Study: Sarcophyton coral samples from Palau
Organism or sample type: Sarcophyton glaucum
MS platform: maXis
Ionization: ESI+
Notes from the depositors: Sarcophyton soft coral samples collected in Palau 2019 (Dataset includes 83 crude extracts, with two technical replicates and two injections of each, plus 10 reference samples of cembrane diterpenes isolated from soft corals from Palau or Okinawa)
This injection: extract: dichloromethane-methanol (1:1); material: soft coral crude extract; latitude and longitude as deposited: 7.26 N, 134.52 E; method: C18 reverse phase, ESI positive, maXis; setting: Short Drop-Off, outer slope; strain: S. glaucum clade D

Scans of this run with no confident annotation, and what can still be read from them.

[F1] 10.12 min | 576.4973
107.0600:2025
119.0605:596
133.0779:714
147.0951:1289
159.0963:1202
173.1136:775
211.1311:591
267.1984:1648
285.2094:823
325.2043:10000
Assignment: Low-mass fragments fit 119.0605 C7H7N2+, 107.0600 C6H7N2+.

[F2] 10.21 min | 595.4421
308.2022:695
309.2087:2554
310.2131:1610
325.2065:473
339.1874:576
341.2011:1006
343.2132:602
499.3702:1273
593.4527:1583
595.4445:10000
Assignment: Not annotated.

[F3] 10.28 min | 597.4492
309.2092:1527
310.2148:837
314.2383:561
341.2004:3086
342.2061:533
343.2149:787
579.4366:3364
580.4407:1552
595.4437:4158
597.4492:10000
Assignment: Neutral losses: H2O to 579.4366.

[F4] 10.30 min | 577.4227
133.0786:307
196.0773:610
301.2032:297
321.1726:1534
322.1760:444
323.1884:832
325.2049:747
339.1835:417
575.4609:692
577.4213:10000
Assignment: No annotation.

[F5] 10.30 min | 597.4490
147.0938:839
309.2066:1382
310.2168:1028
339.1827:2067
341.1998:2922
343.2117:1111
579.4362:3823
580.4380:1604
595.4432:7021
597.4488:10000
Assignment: Neutral losses: H2O to 579.4362.

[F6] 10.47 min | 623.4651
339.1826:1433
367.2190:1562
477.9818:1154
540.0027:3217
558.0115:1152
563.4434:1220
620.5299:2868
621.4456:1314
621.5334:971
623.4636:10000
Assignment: Neutral losses: C2H4O2 to 563.4434.

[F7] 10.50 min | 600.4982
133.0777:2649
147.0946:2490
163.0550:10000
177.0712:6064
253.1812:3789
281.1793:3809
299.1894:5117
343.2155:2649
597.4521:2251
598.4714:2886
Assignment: No confident match or formula.

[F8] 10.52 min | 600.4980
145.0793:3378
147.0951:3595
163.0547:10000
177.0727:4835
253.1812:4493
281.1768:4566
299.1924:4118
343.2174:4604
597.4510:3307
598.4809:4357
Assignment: Low-mass fragments fit 163.0547 C13H7+.
